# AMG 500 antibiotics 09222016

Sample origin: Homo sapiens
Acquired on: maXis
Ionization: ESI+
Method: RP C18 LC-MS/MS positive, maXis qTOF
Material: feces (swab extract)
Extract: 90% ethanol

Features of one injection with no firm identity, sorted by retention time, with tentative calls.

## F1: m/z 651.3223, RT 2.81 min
strong (>30%): 133.0870 [C6H13O3+] 193.0518 [C10H9O4+] 89.0593 [C4H9O2+] 237.0733 177.1149
medium (5-30%): 87.0443 [C4H7O2+] 647.8593 221.1400 [C10H21O5+] 649.2128 131.0715 [C6H11O3+] 449.2100 283.1781 [C12H27O7+] 590.1946 124.0813 648.3557 117.0907 149.0268 238.0836
-> Ion C30H51O15+, likely [M+H]+ of C30H50O15; structure open. This scan alone may not settle the call. (p = 0.82)

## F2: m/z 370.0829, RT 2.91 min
strong (>30%): 370.0852 [C16H15F3N3O2S+ (precursor)] 236.0348 135.0568 309.1320
medium (5-30%): 337.1033 129.0570 249.1104 [C15H15F2O+] 166.0248 103.0760 [C5H11O2+] 254.0962 204.0656 115.0547 [C9H7+] 291.2380 227.1287 368.1682 147.0712 181.0435 [C8H9N2OS+] 205.0688 [C12H13OS+]
-> Ion formula probably C16H15F3N3O2S+. (p = 0.61)

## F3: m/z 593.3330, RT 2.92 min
strong (>30%): 593.3350 [C33H45N4O6+ (precursor)] 343.1667 [C19H23N2O4+] 344.1735 591.3202
medium (5-30%): 89.0601 133.0877 345.1802 [C14H25N4O6+] 177.1137 211.1250 [C14H15N2+] 285.1625 [C17H21N2O2+] 87.0455 [C4H7O2+] 468.2516 [C26H34N3O5+] 166.0909 269.1324 469.2540 [C30H33N2O3+] 210.1168 146.0950 102.0688
-> Ion formula probably C33H45N4O6+. The call may need more than this one scan. (p = 0.68).
Possible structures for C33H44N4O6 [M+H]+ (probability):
  0.23 Urobilinogen, CCC1=C(C)C(Cc2[nH]c(Cc3[nH]c(CC4NC(=O)C(C)=C4CC)c(C)c3CCC(=O)O)c(CCC(=O)O)c2C)NC1=O
  0.77 none of these

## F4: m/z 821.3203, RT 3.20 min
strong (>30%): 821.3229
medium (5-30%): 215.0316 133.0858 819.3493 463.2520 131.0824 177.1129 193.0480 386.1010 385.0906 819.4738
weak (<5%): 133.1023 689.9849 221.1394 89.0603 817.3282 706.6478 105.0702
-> Fragments with one fitting formula: 133.1023 C10H13+, 105.0702 C8H9+, 89.0603 C4H9O2+. Often a marker: 89.0603 (polyethylene glycol unit); isomers are possible. Formula: undetermined. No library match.

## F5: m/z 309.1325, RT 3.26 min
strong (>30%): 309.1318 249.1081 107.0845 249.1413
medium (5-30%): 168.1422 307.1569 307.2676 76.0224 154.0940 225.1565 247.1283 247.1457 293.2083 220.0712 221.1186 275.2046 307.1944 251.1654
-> Ion formula probably C14H22NaO6+. This scan alone may not settle the call.

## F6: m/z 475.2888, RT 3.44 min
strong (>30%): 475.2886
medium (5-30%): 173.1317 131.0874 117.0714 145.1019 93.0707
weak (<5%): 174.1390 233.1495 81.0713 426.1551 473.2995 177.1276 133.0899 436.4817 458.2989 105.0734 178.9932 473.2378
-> Fragments with one fitting formula: 145.1019 C11H13+, 131.0874 C10H11+, 117.0714 C9H9+, 93.0707 C7H9+, 81.0713 C6H9+. Formula: undetermined. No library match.

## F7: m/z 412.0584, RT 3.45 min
strong (>30%): 412.0600 [C17H13F3N3O4S+ (precursor)]
medium (5-30%): 392.0555 [C17H12F2N3O4S+] 267.0753 331.0747 [C17H13F2N2OS+] 311.0654 313.0771 [C17H12FNO4+•] 333.0847 [C17H12F3N2O2+ from *c1ccc(-n2nc(C(F)(F)F)cc2-c2ccc(C(=O)O)cc2)cc1] 312.0746 165.0397
weak (<5%): 247.0682 268.0841 286.0782 287.0766 171.1391 249.0796 [C16H11NO2+•] 330.0674 269.0914 212.0502
-> Likely Carboxylic acid celecoxib, NS(=O)(=O)c1ccc(-n2nc(C(F)(F)F)cc2-c2ccc(C(=O)O)cc2)cc1 (C17H12F3N3O4S, [M+H]+). (p = 0.83).
Possible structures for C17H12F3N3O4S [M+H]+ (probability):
  0.83 Carboxylic acid celecoxib, NS(=O)(=O)c1ccc(-n2nc(C(F)(F)F)cc2-c2ccc(C(=O)O)cc2)cc1
  0.17 none of these

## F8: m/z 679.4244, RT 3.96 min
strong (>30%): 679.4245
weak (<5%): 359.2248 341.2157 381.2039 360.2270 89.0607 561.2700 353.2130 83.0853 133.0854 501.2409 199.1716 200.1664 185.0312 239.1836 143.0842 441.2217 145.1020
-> Fragments with one fitting formula: 145.1020 C11H13+, 89.0607 C4H9O2+, 83.0853 C6H11+. Often a marker: 89.0607 (polyethylene glycol unit); isomers are possible. Formula: undetermined. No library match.

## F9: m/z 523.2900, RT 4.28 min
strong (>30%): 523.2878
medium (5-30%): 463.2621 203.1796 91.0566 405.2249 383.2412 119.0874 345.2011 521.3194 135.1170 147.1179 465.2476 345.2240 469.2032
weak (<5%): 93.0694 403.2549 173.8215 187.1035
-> Fragments with one fitting formula: 147.1179 C11H15+, 135.1170 C10H15+, 119.0874 C9H11+. Formula: undetermined. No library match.

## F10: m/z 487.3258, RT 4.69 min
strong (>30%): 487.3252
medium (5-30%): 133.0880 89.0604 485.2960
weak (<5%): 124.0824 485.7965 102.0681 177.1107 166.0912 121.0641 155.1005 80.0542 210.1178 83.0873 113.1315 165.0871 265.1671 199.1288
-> Fragments with one fitting formula: 89.0604 C4H9O2+. Often a marker: 89.0604 (polyethylene glycol unit); isomers are possible. Formula: undetermined. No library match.

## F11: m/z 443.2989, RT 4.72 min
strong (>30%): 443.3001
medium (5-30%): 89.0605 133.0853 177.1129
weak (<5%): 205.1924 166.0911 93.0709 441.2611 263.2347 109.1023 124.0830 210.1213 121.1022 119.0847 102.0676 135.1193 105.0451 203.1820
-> Fragments with one fitting formula: 121.1022 C9H13+, 109.1023 C8H13+, 105.0451 C6H5N2+, 93.0709 C7H9+, 89.0605 C4H9O2+. Often a marker: 89.0605 (polyethylene glycol unit); isomers are possible. Formula: undetermined. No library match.

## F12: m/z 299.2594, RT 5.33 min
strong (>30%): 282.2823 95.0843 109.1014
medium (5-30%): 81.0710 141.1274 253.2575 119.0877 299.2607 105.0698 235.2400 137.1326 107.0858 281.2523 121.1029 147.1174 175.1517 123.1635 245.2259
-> Ion formula probably C18H35O3+.

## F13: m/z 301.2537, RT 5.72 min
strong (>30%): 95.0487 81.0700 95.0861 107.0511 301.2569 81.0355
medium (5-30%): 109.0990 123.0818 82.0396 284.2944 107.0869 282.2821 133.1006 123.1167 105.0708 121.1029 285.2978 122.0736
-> Ion formula probably C21H33O+. This scan alone may not settle the call.

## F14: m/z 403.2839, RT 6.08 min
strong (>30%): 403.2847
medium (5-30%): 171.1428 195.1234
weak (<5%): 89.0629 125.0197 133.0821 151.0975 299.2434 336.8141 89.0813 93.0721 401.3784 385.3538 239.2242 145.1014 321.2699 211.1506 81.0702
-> Fragments with one fitting formula: 145.1014 C11H13+, 81.0702 C6H9+. Formula: undetermined. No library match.

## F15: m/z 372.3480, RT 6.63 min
strong (>30%): 283.2641 [C18H35O2+] 372.3481 [C22H46NO3+ (precursor)]
medium (5-30%): 284.2681
-> [M]+ of C22H46NO3; probably 2-hexadecanoyloxyethyl-(2-hydroxyethyl)-dimethylazanium, CCCCCCCCCCCCCCCC(=O)OCC[N+](C)(C)CCO or a near isomer. (p = 0.82).
Possible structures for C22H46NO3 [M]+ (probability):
  0.82 2-hexadecanoyloxyethyl-(2-hydroxyethyl)-dimethylazanium, CCCCCCCCCCCCCCCC(=O)OCC[N+](C)(C)CCO
  0.18 none of these

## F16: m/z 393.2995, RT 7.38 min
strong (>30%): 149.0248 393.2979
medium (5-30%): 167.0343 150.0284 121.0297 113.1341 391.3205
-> Ion formula probably C22H42NaO4+. This scan alone may not settle the call.

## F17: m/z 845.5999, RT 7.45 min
strong (>30%): 845.5970 [C44H86NaO13+ (precursor)]
medium (5-30%): 227.2014 [C14H27O2+] 228.2055
weak (<5%): 841.6478 311.2961 [C20H39O2+] 807.9943 843.5871 200.1716 843.6516 645.4232 [C32H62NaO11+] 229.2103 842.6505 119.0854 [C9H11+] 145.1023 [C11H13+] 385.0967 283.2637 [C18H35O2+] 93.0730 199.1698
-> [M+Na]+ of C44H86O13; a weak lead is CCCCCCCCCCCC(=O)OCCOCCOCCOCCOCCOCCOCCOCCOCCOCCOC(=O)CCCCCCCCCCC or something close to it. (p = 0.64).
Possible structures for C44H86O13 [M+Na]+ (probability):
  0.64 CCCCCCCCCCCC(=O)OCCOCCOCCOCCOCCOCCOCCOCCOCCOCCOC(=O)CCCCCCCCCCC
  0.36 none of these

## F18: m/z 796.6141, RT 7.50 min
strong (>30%): 227.2018 [C14H27O2+]
medium (5-30%): 796.6165 [C42H86NO12+ (precursor)] 228.2042
weak (<5%): 255.2323 359.2823
-> [M+NH4]+ of C42H82O12; a weak lead is CCCCCCCCCCCC(=O)OCCOCCOCCOCCOCCOCCOCCOCCOCCOC(=O)CCCCCCCCCCC or something close to it. (p = 0.58).
Possible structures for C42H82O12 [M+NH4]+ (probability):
  0.58 CCCCCCCCCCCC(=O)OCCOCCOCCOCCOCCOCCOCCOCCOCCOC(=O)CCCCCCCCCCC
  0.03 CCCCCCCCCCCCCC(=O)OCCOCCOCCOCCOCCOCCOCCOCCOCCOC(=O)CCCCCCCCC (in silico)
  0.39 none of these

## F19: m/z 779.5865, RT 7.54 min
strong (>30%): 227.2018 [C14H27O2+]
medium (5-30%): 228.2046 255.2343 [C16H31O2+] 199.1705 [C12H23O2+]
-> Ion formula probably C42H83O12+. Another ion of the same compound would help confirm this. (p = 0.84)

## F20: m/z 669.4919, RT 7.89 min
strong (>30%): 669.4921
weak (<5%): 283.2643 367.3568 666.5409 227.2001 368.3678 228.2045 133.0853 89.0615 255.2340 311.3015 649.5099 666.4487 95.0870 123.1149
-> Ion formula probably C36H70NaO9+. Another ion of the same compound would help confirm this.

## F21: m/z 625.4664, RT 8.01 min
strong (>30%): 625.4667 [C34H66NaO8+ (precursor)]
medium (5-30%): 367.3601 [C24H47O2+]
weak (<5%): 368.3627 133.0892 283.2588 425.2953 89.0606 399.2754 109.1025 [C8H13+] 445.4080 95.0854 [C7H11+] 622.5309 369.3650 605.5291 227.2029 [C14H27O2+] 255.2416 273.2288 426.2898
-> [M+Na]+ of C34H66O8; a weak lead is CCCCCCCCCCCCCCCC(=O)OCCOCCOCCOCCOCCOC(=O)CCCCCCC or something close to it. Likely class: Fatty Acyls. Another ion of the same compound would help confirm this. (p = 0.51)

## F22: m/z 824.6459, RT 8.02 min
strong (>30%): 227.2021 [C14H27O2+] 255.2333 [C16H31O2+] 824.6472 [C44H90NO12+ (precursor)]
medium (5-30%): 228.2062 256.2366 199.1731 283.2628
weak (<5%): 359.2811
-> Ion formula probably C44H90NO12+. (p = 0.66).
Possible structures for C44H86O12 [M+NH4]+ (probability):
  0.22 CCCCCCCCCCCCCC(=O)OCCOCCOCCOCCOCCOCCOCCOCCOCCOC(=O)CCCCCCCCCCC (in silico)
  0.78 none of these

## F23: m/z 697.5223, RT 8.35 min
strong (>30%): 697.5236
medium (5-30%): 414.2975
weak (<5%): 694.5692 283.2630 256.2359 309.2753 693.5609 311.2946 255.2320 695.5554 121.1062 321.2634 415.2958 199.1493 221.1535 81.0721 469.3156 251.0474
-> Ion formula probably C38H74NaO9+. Another ion of the same compound would help confirm this.

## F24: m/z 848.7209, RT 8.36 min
strong (>30%): 283.2644 [C18H35O2+] 311.2961 [C20H39O2+] 848.7225 [C48H98NO10+ (precursor)]
medium (5-30%): 312.3002 284.2685 807.9995
weak (<5%): 845.6082
-> [M+NH4]+ of C48H94O10; a weak lead is CCCCCCCCCCCCCCCCCC(=O)OCCOCCOCCOCCOCCOCCOCCOC(=O)CCCCCCCCCCCCCCC or something close to it. (p = 0.53).
Possible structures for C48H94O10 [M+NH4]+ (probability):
  0.45 CCCCCCCCCCCCCCCCCC(=O)OCCOCCOCCOCCOCCOCCOCCOC(=O)CCCCCCCCCCCCCCC
  0.55 none of these

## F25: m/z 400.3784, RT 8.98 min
strong (>30%): 400.3784 [C24H50NO3+ (precursor)] 311.2947 [C20H39O2+]
medium (5-30%): 312.2984 97.0655 [C6H9O+] 109.0657 [C7H9O+]
-> Ion formula C24H50NO3+; adduct and structure open. This scan alone may not settle the call. (p = 0.96).
Possible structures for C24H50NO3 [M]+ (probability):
  0.38 2-hydroxyethyl-dimethyl-(2-octadecanoyloxyethyl)azanium, CCCCCCCCCCCCCCCCCC(=O)OCC[N+](C)(C)CCO
  0.62 none of these

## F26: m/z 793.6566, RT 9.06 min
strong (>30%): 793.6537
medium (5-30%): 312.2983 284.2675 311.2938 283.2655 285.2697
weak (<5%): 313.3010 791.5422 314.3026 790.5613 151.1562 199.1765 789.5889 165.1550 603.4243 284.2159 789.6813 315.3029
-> Ion formula probably C44H90NO10+. The selected precursor is its M+1 isotope peak.
